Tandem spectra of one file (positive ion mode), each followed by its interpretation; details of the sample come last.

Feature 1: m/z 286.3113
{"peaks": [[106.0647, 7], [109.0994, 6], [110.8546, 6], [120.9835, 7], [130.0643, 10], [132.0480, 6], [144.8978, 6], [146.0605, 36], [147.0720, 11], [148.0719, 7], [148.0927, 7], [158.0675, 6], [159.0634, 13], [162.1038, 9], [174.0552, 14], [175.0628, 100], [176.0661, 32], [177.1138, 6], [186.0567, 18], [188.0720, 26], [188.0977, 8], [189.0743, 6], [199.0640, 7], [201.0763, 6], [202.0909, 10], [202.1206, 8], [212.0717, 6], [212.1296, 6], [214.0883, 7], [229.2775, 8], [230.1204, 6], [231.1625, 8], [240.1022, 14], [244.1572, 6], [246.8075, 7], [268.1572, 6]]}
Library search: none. No formula scored well. Observed at 616 s.

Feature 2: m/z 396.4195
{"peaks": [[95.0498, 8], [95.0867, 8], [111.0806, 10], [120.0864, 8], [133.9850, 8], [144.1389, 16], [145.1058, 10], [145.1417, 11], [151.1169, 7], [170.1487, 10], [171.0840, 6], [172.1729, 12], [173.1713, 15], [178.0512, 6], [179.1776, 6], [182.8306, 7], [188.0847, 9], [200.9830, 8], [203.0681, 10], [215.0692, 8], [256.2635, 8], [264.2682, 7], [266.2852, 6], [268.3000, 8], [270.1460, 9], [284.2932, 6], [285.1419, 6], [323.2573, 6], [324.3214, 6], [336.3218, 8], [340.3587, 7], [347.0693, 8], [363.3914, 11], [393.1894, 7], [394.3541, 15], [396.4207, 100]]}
Tentative composition C26H54NO+. This scan alone may not settle the call. Observed at 618 s.

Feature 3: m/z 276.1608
{"peaks": [[65.0323, 5], [114.1032, 6], [118.0697, 6], [119.0694, 6, "C5H11O3+"], [124.0860, 5], [131.0769, 8], [132.0490, 10], [133.0528, 5], [136.0896, 6], [145.0582, 7], [145.8205, 5], [146.0634, 17], [147.0690, 21], [149.0258, 5], [153.1276, 5, "C10H17O+"], [155.9719, 5], [162.0499, 5], [169.0806, 5], [172.0791, 5], [174.0562, 9], [175.0634, 100, "C10H9NO2+•"], [176.0671, 21], [176.0891, 6], [184.0965, 5, "C9H14NO3+ (loss of C7H8)"], [188.0705, 17, "C11H10NO2+ (loss of C5H12O)"], [189.0785, 10, "C11H11NO2+•"], [190.0914, 5], [191.0609, 10], [202.0858, 52, "C12H12NO2+ (loss of C4H10O)"], [203.0917, 8], [230.1225, 5], [255.0318, 5], [257.1089, 6], [273.9794, 5], [274.1807, 21], [276.1588, 6, "C16H22NO3+ precursor"]]}
Tentative composition C16H22NO3+. Observed at 626 s.
Possible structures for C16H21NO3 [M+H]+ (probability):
- 3-hydroxy-2-(7-hydroxyheptyl)-1H-quinolin-4-one, OCCCCCCCc1nc2ccccc2c(O)c1O (in silico): 0.10
- something else: 0.90

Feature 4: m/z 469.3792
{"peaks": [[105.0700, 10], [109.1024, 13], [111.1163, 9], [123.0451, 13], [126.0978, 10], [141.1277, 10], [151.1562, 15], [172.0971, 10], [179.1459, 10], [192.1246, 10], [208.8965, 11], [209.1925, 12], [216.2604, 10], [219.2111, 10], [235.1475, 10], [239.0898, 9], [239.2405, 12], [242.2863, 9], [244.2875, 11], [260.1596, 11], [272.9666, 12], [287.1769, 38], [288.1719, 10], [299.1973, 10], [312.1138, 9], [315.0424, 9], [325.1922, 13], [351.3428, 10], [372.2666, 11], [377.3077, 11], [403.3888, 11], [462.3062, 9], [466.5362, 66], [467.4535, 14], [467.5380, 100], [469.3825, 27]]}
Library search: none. No formula scored well. By mass alone: 172.0971 C8H14NO3+, 141.1277 C9H17O+, 111.1163 C8H15+, 105.0700 C8H9+. Observed at 628 s.

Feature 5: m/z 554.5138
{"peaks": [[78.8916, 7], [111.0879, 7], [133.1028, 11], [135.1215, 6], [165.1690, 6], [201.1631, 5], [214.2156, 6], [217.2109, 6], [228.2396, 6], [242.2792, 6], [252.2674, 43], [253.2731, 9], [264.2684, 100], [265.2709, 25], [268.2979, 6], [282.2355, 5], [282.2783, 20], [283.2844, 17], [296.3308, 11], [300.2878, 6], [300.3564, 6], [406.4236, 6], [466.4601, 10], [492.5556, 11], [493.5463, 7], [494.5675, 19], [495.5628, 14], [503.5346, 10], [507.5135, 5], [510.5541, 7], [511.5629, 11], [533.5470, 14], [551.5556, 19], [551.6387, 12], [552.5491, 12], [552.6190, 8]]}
Likely the lipid Cer 34:1;O3 (C34H67NO4, [M+H]+). Observed at 630 s.

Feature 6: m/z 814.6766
{"peaks": [[57.9538, 13], [111.1142, 13], [176.9921, 13], [177.1192, 14], [184.0723, 23, "C9H12O4+•"], [185.0775, 12], [211.2040, 14, "C14H27O+"], [223.0953, 12, "C12H15O4+"], [225.1128, 12, "C12H17O4+"], [247.2479, 13], [260.1643, 12, "C16H22NO2+"], [264.2695, 63, "C18H34N+"], [265.2682, 22], [266.2660, 13], [276.1603, 24, "C16H22NO3+"], [279.3318, 21], [282.1694, 12, "C15H24NO4+"], [363.2478, 13], [415.2520, 12], [494.5654, 100, "C34H72N+"], [495.5707, 32], [510.5636, 35, "C34H72NO+"], [511.5621, 13], [538.5947, 29, "C36H76NO+"], [560.5861, 13], [589.5995, 14], [604.6297, 23], [605.6081, 12], [616.6031, 45, "C41H78NO2+"], [616.6912, 13], [617.6034, 28, "C45H77+"], [633.7337, 12], [634.6135, 41, "C41H80NO3+"], [635.6137, 12, "C45H79O+"], [796.6624, 18, "C47H90NO8+ (loss of H2O)"], [810.6760, 21]]}
Likely the lipid HexCer 41:1;O3 (C47H91NO9, [M+H]+). Observed at 634 s.

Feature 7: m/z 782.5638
{"peaks": [[92.0869, 7], [104.1103, 6], [124.9948, 7], [146.9842, 19, "C4H4O4P+"], [174.9956, 6], [178.1387, 6], [184.0739, 100], [184.1067, 7], [185.0755, 8], [185.1006, 8], [189.1138, 7], [195.1448, 8], [229.0152, 8], [282.1055, 7], [300.8805, 6], [328.1736, 8], [338.1728, 8], [413.3740, 7, "C27H50NaO+"], [425.1075, 7], [510.5575, 6, "C34H72NO+"], [521.4313, 7, "C29H62O5P+"], [527.4719, 8], [533.3820, 12], [563.3842, 9, "C31H57NaO5P+"], [597.5248, 7], [599.5150, 8], [600.5034, 8], [601.5096, 11], [637.5464, 9], [723.4874, 11], [725.5295, 7], [767.6269, 7], [769.6800, 10], [779.6605, 9], [780.5510, 9], [782.5608, 23, "C42H82NNaO8P+ precursor"]]}
Tentative composition C42H82NNaO8P+. Likely class: Glycerophospholipids. Observed at 639 s.

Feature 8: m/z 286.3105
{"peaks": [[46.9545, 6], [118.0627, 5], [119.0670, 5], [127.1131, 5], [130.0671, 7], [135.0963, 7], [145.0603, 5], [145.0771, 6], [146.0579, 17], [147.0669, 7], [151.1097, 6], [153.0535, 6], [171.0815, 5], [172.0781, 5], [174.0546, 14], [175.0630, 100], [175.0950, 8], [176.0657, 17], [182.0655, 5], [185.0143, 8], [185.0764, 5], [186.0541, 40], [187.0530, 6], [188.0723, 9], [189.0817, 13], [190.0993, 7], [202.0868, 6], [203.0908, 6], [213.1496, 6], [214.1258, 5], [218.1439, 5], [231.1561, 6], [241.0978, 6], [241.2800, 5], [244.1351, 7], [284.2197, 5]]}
Tentative composition C18H40NO+. Much of the strong signal is not assigned to this ion. Observed at 645 s.

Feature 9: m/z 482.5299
{"peaks": [[121.0707, 1], [129.1425, 1], [155.1830, 1], [179.1802, 1, "C13H23+"], [189.1247, 1], [222.7507, 1], [226.2530, 4, "C15H32N+"], [230.2504, 1], [240.2680, 2, "C16H34N+"], [251.1132, 1], [254.2841, 23, "C17H36N+"], [255.2879, 5], [257.3122, 1], [258.2780, 15, "C16H36NO+"], [259.2812, 4], [268.3044, 1], [282.3151, 5, "C19H40N+"], [283.3214, 1], [286.3104, 3, "C18H40NO+"], [287.1627, 1], [287.3176, 1], [300.3601, 2], [311.3553, 1], [338.3731, 1], [344.9469, 1], [354.4401, 1], [400.9048, 1], [438.4983, 1], [449.9859, 1], [464.4150, 1], [464.5182, 12, "C32H66N+ (loss of H2O)"], [465.5233, 4], [466.5180, 1], [480.4110, 1], [480.5521, 7], [482.5293, 100, "C32H68NO+ precursor"]]}
Ion C32H68NO+, likely [M+H]+ of C32H67NO; structure open. Observed at 649 s.
Possible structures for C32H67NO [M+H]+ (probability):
- N-hexadecylhexadecan-1-amine oxide, CCCCCCCCCCCCCCCC[NH+]([O-])CCCCCCCCCCCCCCCC: 0.26
- CCCCCCCCCCCCCCCCCC[NH+]([O-])CCCCCCCCCCCCCC (in silico): 0.05
- something else: 0.69

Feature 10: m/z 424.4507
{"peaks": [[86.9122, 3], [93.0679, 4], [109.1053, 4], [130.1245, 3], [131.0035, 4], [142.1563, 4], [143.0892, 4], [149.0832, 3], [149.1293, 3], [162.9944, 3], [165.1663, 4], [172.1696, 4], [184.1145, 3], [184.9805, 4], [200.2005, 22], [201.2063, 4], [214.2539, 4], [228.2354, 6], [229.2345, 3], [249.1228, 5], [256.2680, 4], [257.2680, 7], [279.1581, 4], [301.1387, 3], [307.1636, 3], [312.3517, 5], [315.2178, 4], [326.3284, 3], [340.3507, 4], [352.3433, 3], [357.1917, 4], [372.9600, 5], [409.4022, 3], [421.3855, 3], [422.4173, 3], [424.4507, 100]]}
Tentative composition C28H58NO+. Observed at 656 s.

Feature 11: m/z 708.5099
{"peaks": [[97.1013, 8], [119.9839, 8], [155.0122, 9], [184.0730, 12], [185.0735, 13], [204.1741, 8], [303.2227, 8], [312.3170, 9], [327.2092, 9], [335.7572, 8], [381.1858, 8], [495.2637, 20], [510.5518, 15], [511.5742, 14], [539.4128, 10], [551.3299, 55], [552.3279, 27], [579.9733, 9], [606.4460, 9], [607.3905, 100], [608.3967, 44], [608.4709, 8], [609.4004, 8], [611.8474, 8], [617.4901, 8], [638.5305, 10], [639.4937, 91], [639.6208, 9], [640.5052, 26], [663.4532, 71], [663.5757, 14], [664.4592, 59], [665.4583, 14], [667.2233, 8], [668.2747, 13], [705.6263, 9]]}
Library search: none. No formula scored well. Mass differences fit C2H7N to 663.4532. By mass alone: 97.1013 C7H13+. Observed at 668 s.

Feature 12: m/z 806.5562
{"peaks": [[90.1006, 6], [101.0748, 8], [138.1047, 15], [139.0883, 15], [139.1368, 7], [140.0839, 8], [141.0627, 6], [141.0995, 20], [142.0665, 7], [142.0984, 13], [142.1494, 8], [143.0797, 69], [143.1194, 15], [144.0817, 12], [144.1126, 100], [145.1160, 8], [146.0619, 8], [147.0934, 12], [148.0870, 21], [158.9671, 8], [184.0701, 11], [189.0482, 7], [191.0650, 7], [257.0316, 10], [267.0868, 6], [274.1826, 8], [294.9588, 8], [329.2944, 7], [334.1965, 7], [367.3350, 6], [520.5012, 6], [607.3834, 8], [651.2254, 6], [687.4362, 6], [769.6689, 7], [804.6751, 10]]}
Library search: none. No formula scored well. By mass alone: 144.1126 C6H14N3O+. Observed at 669 s.

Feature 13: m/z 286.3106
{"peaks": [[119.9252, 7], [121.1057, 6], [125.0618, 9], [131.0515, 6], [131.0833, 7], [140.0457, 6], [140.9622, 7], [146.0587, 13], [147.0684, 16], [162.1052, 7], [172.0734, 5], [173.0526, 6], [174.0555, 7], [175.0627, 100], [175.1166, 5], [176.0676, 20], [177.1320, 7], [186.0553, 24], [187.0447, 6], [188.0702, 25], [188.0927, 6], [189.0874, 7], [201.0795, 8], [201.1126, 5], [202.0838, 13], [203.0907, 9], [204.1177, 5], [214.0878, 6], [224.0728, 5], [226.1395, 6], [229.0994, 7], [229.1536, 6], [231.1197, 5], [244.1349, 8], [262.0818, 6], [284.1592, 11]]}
Tentative composition C18H40NO+. Much of the strong signal is not assigned to this ion. Observed at 679 s.

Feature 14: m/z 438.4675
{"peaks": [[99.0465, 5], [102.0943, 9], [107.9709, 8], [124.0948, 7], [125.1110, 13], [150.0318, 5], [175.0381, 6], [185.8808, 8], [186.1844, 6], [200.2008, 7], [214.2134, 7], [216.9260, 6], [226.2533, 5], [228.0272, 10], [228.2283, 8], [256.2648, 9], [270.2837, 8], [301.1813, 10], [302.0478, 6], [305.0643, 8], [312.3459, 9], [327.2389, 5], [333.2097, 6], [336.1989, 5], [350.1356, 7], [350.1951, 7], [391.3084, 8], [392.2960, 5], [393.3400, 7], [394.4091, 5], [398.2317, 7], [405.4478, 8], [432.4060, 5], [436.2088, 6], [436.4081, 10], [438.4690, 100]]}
Tentative composition C29H60NO+. This scan alone may not settle the call. Observed at 685 s.

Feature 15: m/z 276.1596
{"peaks": [[52.0190, 9, "C3H2N+"], [60.0826, 6], [64.9282, 7], [133.0575, 8], [146.0643, 15], [147.0680, 22, "C9H9NO+•"], [148.0711, 8], [148.1098, 8], [149.0268, 15], [160.0406, 8], [172.1105, 8], [174.0535, 8], [175.0631, 100, "C10H9NO2+•"], [176.0657, 11], [177.1009, 7], [188.0729, 17], [189.0804, 9], [191.0877, 8], [200.0744, 7], [201.0512, 6], [202.0849, 18, "C12H12NO2+ (loss of C4H10O)"], [204.1010, 7, "C12H14NO2+ (loss of C4H8O)"], [209.0750, 7], [217.1035, 7], [231.1114, 8], [232.1188, 6], [233.1405, 6], [237.1334, 9], [241.0799, 6], [242.1521, 7], [244.1327, 7, "C15H18NO2+ (loss of CH4O)"], [256.1378, 9], [258.1395, 7], [268.7015, 8], [274.1823, 18], [276.1609, 22, "C16H22NO3+ precursor"]]}
Ion C16H22NO3+, likely [M+H]+ of C16H21NO3; structure open. Observed at 687 s.
Possible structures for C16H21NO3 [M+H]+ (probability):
- 3-hydroxy-2-(7-hydroxyheptyl)-1H-quinolin-4-one, OCCCCCCCc1nc2ccccc2c(O)c1O (in silico): 0.10
- something else: 0.90

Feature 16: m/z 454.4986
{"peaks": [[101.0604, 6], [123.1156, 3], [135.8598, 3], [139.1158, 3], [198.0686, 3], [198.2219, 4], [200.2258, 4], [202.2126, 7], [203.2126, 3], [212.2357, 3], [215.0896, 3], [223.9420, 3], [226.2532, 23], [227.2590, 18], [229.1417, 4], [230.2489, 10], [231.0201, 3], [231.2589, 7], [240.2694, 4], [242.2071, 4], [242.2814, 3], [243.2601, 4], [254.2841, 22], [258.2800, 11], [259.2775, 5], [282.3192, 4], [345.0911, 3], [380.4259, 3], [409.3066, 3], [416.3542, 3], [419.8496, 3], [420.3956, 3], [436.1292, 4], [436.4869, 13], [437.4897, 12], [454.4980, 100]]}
Composition C30H64NO+; not identified further. Observed at 700 s.

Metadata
Source given for the study: Pseudomonas aeruginosa group
Mass spectrometer: maXis
Study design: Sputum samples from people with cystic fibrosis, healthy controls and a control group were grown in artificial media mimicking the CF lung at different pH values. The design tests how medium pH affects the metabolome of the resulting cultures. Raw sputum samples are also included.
Sample: material: sputum culture in artificial CF medium; setting: pH 7.5; health: cystic fibrosis
Title: WinCF pH Experiments
